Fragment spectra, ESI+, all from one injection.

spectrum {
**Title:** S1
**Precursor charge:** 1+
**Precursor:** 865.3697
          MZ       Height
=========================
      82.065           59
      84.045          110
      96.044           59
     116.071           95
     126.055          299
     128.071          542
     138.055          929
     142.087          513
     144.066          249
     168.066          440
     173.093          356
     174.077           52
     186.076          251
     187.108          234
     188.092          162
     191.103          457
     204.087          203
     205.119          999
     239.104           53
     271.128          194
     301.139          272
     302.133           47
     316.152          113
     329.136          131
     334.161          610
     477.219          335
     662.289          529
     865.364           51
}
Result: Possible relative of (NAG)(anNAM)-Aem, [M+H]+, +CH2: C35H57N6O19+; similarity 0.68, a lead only. Mass differences fit C8H13NO5 to 662.289. By mass alone: 174.077 C7H12NO4+, 173.093 C7H13N2O3+, 168.066 C8H10NO3+, 144.066 C6H10NO3+, 142.087 C7H12NO2+, 138.055 C7H8NO2+, 128.071 C6H10NO2+, 126.055 C6H8NO2+, 116.071 C5H10NO2+, 96.044 C5H6NO+, 84.045 C4H6NO+, 82.065 C5H8N+. Elutes at 2.6 min.

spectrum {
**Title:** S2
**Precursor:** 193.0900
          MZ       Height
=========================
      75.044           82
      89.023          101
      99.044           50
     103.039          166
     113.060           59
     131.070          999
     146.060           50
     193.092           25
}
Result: Likely formula C8H17O3S ([M]+, ion C8H17O3S+). (p = 0.73). Elutes at 0.7 min.
Ranked candidates for C8H17O3S [M]+: COC(=O)C(O)CCC[S+](C)C (in silico) 12% | COC(=O)C(CC[S+](C)C)OC (in silico) 3% | other 85%
Peak formulas, by exact mass: m/z 131.070 C6H11O3+ (loss of C2H6S) | m/z 113.060 C6H9O2+ (loss of C2H8OS) | m/z 103.039 C4H7O3+ (loss of C4H10S) | m/z 99.044 C5H7O2+ (loss of C3H10OS) | m/z 89.023 C3H5O3+ | m/z 75.044 C3H7O2+

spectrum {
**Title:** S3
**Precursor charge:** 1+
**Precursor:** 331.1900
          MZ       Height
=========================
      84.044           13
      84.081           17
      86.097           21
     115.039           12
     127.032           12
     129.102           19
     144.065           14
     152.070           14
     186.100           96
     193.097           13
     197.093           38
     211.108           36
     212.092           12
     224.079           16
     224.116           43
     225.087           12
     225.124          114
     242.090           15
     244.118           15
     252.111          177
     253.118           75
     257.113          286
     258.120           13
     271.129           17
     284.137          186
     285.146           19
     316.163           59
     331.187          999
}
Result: By mass alone: 152.070 C8H10NO2+, 129.102 C6H13N2O+, 86.097 C5H12N+, 84.081 C5H10N+. Elutes at 1.6 min.

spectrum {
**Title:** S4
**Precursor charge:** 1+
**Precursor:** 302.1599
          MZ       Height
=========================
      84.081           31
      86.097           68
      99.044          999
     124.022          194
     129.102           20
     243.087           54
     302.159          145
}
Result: Ion formula probably C14H24NO6+. This scan alone may not settle the call. (p = 0.76). Elutes at 3.3 min.
Peak formulas, by exact mass: m/z 302.159 precursor | m/z 243.087 C11H15O6+ (loss of C3H9N) | m/z 99.044 C5H7O2+ | m/z 86.097 C5H12N+

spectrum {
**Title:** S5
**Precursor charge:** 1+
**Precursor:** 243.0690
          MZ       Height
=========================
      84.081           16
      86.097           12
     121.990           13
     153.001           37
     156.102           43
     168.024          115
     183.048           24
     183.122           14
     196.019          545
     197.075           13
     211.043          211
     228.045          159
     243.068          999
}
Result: Candidate ion formulas, none certain: C11H15O4S+, score 0.68. If right, neutral C11H14O4S, [M+H]+. Under C11H15O4S+: fragment formulas: 211.043 C10H11O3S+, 183.048 C9H11O2S+, 153.001 C7H5O2S+. Mass differences fit CH4O to 211.043. Elutes at 2.1 min.

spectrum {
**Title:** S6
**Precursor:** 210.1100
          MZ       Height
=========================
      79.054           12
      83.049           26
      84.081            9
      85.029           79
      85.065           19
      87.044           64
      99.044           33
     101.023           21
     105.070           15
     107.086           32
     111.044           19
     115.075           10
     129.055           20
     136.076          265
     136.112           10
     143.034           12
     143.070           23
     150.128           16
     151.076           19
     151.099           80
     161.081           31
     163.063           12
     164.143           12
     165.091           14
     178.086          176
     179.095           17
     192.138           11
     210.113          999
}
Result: By mass alone: 143.070 C7H11O3+, 136.076 C8H10NO+, 129.055 C6H9O3+, 101.023 C4H5O3+, 99.044 C5H7O2+, 87.044 C4H7O2+, 85.065 C5H9O+, 85.029 C4H5O2+, 83.049 C5H7O+. Possible markers: 136.076 (tyrosine immonium). Elutes at 1.2 min.

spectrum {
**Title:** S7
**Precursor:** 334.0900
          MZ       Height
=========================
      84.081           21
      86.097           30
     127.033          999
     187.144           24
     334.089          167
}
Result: Candidate ion formulas, none certain: C12H20N3O4S2+, score 0.16. Elutes at 2.5 min.

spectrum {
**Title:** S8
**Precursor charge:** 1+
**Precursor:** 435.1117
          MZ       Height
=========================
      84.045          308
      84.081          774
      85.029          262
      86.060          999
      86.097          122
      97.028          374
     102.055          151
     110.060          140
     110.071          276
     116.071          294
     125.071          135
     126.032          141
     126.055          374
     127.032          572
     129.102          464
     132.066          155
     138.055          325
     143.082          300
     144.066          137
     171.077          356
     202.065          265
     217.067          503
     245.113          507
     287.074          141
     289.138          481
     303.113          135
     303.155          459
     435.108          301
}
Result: By mass alone: 171.077 C7H11N2O3+, 144.066 C6H10NO3+, 143.082 C6H11N2O2+, 138.055 C7H8NO2+, 132.066 C5H10NO3+, 129.102 C6H13N2O+, 126.055 C6H8NO2+, 125.071 C6H9N2O+, 116.071 C5H10NO2+, 110.071 C5H8N3+, 110.060 C6H8NO+, 102.055 C4H8NO2+, 97.028 C5H5O2+, 86.097 C5H12N+, 86.060 C4H8NO+, 85.029 C4H5O2+, 84.081 C5H10N+, 84.045 C4H6NO+. Possible markers: 110.071 (histidine immonium), 84.081 (lysine or pipecolate immonium), 84.045 (glutamate or glutamine fragment). Elutes at 0.8 min.

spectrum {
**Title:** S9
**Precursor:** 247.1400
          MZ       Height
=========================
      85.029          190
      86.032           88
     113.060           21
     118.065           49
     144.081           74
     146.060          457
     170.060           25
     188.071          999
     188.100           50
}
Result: By mass alone: 85.029 C4H5O2+. Elutes at 3.0 min.

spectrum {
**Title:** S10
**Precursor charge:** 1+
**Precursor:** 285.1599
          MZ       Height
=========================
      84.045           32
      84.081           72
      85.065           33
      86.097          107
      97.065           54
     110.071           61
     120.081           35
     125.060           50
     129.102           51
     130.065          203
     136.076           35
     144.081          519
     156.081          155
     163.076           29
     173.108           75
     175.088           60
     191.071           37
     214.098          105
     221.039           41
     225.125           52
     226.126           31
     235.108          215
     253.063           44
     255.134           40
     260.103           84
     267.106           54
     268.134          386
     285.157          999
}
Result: Mass differences fit NH3 to 268.134. By mass alone: 173.108 C11H13N2+, 156.081 C11H10N+, 144.081 C10H10N+, 136.076 C8H10NO+, 130.065 C9H8N+, 125.060 C7H9O2+, 120.081 C8H10N+, 110.071 C5H8N3+, 97.065 C6H9O+, 86.097 C5H12N+, 85.065 C5H9O+, 84.081 C5H10N+, 84.045 C4H6NO+. Possible markers: 130.065 (indole methylene), 86.097 (leucine or isoleucine immonium). Elutes at 3.2 min.

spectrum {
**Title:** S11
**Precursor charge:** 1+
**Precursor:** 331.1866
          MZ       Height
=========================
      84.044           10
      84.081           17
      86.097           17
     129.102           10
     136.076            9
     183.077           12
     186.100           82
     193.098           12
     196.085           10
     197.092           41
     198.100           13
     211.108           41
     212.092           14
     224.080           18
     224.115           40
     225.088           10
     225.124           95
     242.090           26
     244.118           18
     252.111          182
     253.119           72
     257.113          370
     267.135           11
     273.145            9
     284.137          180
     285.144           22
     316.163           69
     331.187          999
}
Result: Likely formula C15H26N2O6 ([M+H]+, ion C15H27N2O6+). Class: Carboxylic acids and derivatives. (p = 0.78). Elutes at 1.7 min.
Ranked candidates for C15H26N2O6 [M+H]+: CN=C1CC(O)(CO)CC(NC(C(=O)OC)C(C)OC)=C1OC (in silico) 11% | other 89%
Peak formulas, by exact mass: m/z 331.187 precursor | m/z 316.163 C14H24N2O6+• | m/z 284.137 C13H20N2O5+• | m/z 257.113 C11H17N2O5+ (loss of C4H10O) | m/z 253.119 C12H17N2O4+ (loss of C3H10O2) | m/z 252.111 C12H16N2O4+• | m/z 244.118 C11H18NO5+ (loss of C4H9NO) | m/z 225.124 C11H17N2O3+ | m/z 224.115 C11H16N2O3+• | m/z 211.108 C10H15N2O3+ | m/z 197.092 C9H13N2O3+ | m/z 86.097 C5H12N+ | m/z 84.081 C5H10N+

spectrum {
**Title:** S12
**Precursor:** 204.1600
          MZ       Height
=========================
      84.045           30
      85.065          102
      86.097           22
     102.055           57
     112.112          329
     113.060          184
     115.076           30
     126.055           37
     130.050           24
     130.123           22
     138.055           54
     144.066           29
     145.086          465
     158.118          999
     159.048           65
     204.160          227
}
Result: Likely formula C10H21NO3 ([M+H]+, ion C10H22NO3+). (p = 0.79). Elutes at 1.2 min.
Peak formulas, by exact mass: m/z 204.160 precursor | m/z 158.118 C8H16NO2+ (loss of C2H6O) | m/z 145.086 C7H13O3+ (loss of C3H9N) | m/z 112.112 C7H14N+ (loss of C3H8O3) | m/z 102.055 C4H8NO2+ | m/z 85.065 C5H9O+

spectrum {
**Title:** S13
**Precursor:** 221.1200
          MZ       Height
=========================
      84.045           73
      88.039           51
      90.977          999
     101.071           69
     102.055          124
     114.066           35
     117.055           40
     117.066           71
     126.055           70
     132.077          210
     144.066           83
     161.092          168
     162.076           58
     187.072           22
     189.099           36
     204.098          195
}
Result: Unassigned. Elutes at 0.6 min.

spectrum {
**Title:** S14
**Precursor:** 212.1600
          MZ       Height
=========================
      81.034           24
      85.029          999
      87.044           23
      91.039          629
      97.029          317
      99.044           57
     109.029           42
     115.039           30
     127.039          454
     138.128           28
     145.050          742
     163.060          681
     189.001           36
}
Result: No annotation. Elutes at 0.8 min.

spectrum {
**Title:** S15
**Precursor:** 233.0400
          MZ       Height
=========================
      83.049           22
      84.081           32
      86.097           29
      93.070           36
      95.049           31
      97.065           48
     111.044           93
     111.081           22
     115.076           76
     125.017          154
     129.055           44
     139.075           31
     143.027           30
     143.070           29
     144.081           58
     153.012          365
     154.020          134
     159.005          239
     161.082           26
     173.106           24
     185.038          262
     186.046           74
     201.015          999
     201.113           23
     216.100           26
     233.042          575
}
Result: No annotation. Elutes at 2.6 min.

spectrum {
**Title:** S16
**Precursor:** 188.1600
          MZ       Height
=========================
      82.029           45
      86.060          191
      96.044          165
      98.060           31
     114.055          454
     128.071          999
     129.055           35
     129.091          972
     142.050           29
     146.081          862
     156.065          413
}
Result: Not annotated. Elutes at 2.9 min.

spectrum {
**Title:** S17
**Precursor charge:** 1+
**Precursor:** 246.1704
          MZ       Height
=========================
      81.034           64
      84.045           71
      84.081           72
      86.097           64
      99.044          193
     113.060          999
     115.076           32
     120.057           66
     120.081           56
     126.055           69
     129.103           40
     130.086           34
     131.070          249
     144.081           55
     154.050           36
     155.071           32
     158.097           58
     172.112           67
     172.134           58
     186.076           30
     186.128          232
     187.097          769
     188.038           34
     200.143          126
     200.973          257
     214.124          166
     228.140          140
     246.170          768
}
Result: Likely formula C12H24NO4 ([M]+, ion C12H24NO4+). (p = 0.71). Elutes at 2.7 min.
Peak formulas, by exact mass: m/z 246.170 precursor | m/z 187.097 C9H15O4+ (loss of C3H9N) | m/z 172.134 C9H18NO2+ (loss of C3H6O2) | m/z 158.097 C11H12N+ (loss of CH12O4) | m/z 144.081 C10H10N+ | m/z 131.070 C6H11O3+ | m/z 126.055 C6H8NO2+ | m/z 120.081 C8H10N+ | m/z 113.060 C6H9O2+ | m/z 99.044 C5H7O2+ | m/z 86.097 C5H12N+ | m/z 84.081 C5H10N+ | m/z 84.045 C4H6NO+ | m/z 81.034 C5H5O+

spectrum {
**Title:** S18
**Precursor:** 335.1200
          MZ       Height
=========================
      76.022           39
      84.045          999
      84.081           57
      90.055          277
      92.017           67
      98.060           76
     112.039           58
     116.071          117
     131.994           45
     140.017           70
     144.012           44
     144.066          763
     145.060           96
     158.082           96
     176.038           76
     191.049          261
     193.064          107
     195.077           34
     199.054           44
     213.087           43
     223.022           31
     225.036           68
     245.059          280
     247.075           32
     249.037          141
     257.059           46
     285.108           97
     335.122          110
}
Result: By mass alone: 158.082 C7H12NO3+, 144.066 C6H10NO3+, 116.071 C5H10NO2+, 112.039 C5H6NO2+, 98.060 C5H8NO+, 90.055 C3H8NO2+, 84.081 C5H10N+, 84.045 C4H6NO+. Possible markers: 84.045 (glutamate or glutamine fragment). Elutes at 2.2 min.

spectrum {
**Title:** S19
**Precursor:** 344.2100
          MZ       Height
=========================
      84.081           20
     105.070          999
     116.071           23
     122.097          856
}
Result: Candidate ion formulas, none certain: C16H31N3O3P+, score 0.10. By mass alone: 122.097 C8H12N+, 105.070 C8H9+. Elutes at 2.0 min.

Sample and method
Source given for the study: environmental samples
MS platform: Q Exactive
Sample: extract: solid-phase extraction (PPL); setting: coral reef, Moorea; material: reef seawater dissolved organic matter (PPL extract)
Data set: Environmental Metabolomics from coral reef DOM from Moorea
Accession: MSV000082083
